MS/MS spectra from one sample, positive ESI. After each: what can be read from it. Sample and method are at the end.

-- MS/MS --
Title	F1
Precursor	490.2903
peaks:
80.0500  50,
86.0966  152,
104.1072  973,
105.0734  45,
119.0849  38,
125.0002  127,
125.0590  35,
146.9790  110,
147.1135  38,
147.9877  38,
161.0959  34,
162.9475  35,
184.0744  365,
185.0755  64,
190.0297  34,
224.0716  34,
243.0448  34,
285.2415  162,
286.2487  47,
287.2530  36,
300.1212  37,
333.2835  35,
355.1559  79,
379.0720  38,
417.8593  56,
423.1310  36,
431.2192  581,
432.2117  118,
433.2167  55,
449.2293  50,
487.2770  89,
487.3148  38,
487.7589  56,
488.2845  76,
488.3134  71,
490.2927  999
A weak lead: LPC 14:0, C22H46NO7P, [M+Na]+. Observed at 423 s.
Peak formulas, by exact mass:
490.2927 precursor
432.2117 C18H36NNaO7P+ loss of C4H10
104.1072 C5H14NO+
86.0966 C5H12N+
80.0500 C5H6N+

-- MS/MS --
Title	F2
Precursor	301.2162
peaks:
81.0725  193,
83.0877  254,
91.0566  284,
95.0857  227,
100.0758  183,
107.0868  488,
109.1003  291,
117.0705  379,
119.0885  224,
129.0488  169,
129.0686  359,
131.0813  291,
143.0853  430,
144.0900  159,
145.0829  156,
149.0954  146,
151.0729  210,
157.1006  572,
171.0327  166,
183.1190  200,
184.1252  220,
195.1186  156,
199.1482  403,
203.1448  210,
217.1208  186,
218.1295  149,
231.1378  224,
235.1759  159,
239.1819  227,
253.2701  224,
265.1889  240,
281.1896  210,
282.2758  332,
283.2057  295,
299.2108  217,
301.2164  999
Composition C20H29O2+; not identified further. Observed at 425 s.

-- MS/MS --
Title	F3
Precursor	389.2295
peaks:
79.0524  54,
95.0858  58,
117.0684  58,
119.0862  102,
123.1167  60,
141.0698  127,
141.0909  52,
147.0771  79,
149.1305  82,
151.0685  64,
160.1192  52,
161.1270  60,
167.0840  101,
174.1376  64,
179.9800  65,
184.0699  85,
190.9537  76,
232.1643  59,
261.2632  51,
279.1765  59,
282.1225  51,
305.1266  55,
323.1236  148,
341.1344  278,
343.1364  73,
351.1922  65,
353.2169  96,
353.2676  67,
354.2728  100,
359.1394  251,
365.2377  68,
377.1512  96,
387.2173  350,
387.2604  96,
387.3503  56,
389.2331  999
Small ions: 141.0909 C8H13O2+, 141.0698 C11H9+, 123.1167 C9H15+, 119.0862 C9H11+, 95.0858 C7H11+. Observed at 441 s.

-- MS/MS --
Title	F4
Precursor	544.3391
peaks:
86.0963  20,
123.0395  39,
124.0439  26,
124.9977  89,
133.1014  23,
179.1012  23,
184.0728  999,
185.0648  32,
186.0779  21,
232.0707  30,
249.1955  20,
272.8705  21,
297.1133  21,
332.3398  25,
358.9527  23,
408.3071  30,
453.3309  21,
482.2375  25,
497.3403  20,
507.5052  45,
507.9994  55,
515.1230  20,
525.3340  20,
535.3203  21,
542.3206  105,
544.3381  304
A weak lead: LPC 20:4, C28H50NO7P, [M+H]+. Observed at 442 s.
Peak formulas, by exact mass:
544.3381 precursor
184.0728 C5H15NO4P+

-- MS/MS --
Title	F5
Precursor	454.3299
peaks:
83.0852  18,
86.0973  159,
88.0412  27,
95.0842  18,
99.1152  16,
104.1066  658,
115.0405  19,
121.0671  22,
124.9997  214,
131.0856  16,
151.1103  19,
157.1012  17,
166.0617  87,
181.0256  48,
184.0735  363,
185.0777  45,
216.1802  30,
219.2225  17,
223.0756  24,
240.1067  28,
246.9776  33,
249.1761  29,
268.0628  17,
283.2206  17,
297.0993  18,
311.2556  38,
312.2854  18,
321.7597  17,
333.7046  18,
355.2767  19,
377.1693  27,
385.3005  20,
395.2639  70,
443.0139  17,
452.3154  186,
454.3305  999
Probably LPC O-14:0, C22H48NO6P, as [M+H]+. Observed at 435 s.
Peak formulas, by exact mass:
454.3305 precursor
184.0735 C5H15NO4P+
181.0256 C5H10O5P+
166.0617 C9H10O3+•
124.9997 C2H6O4P+
104.1066 C5H14NO+
86.0973 C5H12N+

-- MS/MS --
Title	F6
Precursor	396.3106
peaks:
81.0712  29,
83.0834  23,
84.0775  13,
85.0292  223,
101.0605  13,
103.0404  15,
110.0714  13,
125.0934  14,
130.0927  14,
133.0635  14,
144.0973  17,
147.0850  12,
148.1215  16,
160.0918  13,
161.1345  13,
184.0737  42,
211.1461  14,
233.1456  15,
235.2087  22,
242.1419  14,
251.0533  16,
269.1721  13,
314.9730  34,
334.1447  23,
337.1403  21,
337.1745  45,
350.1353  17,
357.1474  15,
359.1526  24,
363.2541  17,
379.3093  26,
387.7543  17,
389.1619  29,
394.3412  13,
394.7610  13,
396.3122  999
Tentative composition C23H42NO4+. Observed at 430 s.
Peak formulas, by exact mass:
396.3122 precursor
379.3093 C23H41NO3+•
184.0737 C9H12O4+•
101.0605 C5H9O2+
85.0292 C4H5O2+

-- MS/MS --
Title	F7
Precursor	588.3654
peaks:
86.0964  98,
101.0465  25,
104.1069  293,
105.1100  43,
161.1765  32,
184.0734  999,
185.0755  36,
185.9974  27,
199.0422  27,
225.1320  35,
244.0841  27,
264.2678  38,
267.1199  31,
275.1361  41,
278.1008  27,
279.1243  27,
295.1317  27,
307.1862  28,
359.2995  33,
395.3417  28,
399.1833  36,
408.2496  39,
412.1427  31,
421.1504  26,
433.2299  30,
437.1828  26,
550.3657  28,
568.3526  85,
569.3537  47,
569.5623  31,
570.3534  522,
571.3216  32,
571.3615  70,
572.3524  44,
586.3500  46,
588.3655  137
C30H55NO8P+; most likely C30H54NO8P as [M+H]+. No structure assigned. Observed at 419 s.
Peak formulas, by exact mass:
588.3655 precursor
184.0734 C5H15NO4P+
104.1069 C5H14NO+
86.0964 C5H12N+

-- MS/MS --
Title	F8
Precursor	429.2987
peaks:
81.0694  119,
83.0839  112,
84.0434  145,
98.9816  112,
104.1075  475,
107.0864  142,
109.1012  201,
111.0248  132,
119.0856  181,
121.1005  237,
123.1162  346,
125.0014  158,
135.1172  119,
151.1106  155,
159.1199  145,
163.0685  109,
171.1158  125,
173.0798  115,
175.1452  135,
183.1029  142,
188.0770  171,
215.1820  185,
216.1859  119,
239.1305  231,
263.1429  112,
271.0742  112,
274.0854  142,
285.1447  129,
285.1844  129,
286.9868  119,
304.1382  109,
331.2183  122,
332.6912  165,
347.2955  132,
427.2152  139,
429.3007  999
Composition C27H41O4+; not identified further. A better scan would help confirm this. Observed at 421 s.

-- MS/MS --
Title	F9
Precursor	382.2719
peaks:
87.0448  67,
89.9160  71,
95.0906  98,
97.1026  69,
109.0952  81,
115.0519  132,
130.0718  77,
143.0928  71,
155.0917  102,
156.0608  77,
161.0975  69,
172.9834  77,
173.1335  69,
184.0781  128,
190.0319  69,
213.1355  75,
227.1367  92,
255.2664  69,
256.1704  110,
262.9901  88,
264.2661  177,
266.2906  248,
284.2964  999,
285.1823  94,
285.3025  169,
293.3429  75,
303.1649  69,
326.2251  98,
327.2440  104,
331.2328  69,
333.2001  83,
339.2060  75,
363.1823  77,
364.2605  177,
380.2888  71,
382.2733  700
Composition C18H41NO5P+; not identified further. Observed at 429 s.

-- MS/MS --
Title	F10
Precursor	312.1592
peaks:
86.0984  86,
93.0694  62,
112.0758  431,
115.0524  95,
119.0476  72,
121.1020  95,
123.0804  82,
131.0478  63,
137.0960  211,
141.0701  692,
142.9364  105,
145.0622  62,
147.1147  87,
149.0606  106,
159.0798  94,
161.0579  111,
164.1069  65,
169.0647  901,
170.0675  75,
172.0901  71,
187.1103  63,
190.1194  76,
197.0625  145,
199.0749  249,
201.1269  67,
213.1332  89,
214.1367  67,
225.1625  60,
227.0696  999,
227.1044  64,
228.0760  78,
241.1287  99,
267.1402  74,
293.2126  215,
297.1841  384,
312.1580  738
Tentatively Piperettine, O=C(C=CC=CC=Cc1ccc2c(c1)OCO2)N1CCCCC1 or a related isomer (C19H21NO3, [M+H]+). Observed at 434 s.
Peak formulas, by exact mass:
312.1580 precursor
227.0696 C14H11O3+ loss of C5H11N
201.1269 C14H17O+
199.0749 C13H11O2+
169.0647 C12H9O+
164.1069 C10H14NO+
159.0798 C11H11O+
149.0606 C9H9O2+
141.0701 C11H9+
137.0960 C9H13O+
123.0804 C8H11O+
121.1020 C9H13+
112.0758 C6H10NO+
93.0694 C7H9+
Possible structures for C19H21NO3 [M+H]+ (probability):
Piperettine, O=C(C=CC=CC=Cc1ccc2c(c1)OCO2)N1CCCCC1, p=0.45
none of these, p=0.55

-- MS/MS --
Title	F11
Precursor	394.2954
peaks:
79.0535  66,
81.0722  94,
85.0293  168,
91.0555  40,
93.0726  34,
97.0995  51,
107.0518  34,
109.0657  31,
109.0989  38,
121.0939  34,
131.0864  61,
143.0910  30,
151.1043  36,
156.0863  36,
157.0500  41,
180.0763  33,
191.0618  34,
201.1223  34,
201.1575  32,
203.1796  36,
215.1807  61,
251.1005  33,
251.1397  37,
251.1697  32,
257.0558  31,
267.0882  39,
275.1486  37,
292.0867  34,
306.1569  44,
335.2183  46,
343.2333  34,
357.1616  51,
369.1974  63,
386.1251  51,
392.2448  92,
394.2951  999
Tentative composition C23H40NO4+. Observed at 414 s.

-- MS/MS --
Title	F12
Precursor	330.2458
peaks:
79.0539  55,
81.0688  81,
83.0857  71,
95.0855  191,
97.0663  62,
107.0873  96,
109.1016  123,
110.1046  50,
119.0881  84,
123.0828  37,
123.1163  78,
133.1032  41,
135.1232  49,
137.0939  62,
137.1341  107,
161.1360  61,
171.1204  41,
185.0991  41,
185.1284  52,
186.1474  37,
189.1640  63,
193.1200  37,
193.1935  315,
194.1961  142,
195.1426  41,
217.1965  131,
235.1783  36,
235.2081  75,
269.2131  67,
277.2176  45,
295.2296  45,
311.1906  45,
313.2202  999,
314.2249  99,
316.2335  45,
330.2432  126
Tentative composition C18H36NO2S+. A better scan would help confirm this. Observed at 416 s.
Peak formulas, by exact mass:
330.2432 precursor
313.2202 C18H33O2S+ loss of NH3
185.0991 C10H17OS+
171.1204 C10H19S+
161.1360 C9H21S+
123.1163 C9H15+
119.0881 C6H15S+
109.1016 C8H13+
95.0855 C7H11+
83.0857 C6H11+
79.0539 C6H7+

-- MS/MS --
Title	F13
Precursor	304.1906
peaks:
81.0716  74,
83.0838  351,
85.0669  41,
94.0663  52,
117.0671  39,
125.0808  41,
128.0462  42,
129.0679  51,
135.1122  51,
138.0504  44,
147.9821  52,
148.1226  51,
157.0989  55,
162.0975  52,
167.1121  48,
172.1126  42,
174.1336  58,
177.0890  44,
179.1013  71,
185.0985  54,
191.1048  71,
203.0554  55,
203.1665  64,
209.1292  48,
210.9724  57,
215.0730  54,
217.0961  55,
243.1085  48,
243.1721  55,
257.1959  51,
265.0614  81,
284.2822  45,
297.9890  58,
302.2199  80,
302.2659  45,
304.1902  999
Tentative composition C18H26NO3+. Observed at 425 s.

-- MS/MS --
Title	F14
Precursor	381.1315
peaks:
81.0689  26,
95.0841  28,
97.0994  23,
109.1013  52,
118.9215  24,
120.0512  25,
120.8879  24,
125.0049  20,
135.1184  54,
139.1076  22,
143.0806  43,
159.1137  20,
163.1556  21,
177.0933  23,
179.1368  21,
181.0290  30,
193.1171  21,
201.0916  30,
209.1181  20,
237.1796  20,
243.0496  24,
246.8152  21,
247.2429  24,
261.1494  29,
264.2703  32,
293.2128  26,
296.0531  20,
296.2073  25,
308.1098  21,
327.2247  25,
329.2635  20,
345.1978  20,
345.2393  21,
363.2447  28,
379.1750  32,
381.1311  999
Tentative composition C20H22NaO6+. A better scan would help confirm this. Observed at 432 s.

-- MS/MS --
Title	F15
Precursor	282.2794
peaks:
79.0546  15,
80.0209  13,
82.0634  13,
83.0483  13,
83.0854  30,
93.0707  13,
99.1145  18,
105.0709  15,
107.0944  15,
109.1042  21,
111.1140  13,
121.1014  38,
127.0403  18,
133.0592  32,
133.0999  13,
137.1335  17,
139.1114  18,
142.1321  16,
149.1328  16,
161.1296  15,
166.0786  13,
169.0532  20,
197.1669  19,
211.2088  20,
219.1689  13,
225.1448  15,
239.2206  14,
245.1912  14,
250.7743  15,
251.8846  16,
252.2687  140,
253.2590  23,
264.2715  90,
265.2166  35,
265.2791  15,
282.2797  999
Composition C18H36NO+; not identified further. Observed at 435 s.

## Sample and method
Source: Homo sapiens
Mass spectrometer: maXis 4G
Preparation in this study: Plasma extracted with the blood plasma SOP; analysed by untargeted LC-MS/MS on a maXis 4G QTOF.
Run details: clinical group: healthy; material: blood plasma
Title: Nobel twin study blood plasma
Keywords: blood, serum, twins, NAFLD, Cirrhosis
MassIVE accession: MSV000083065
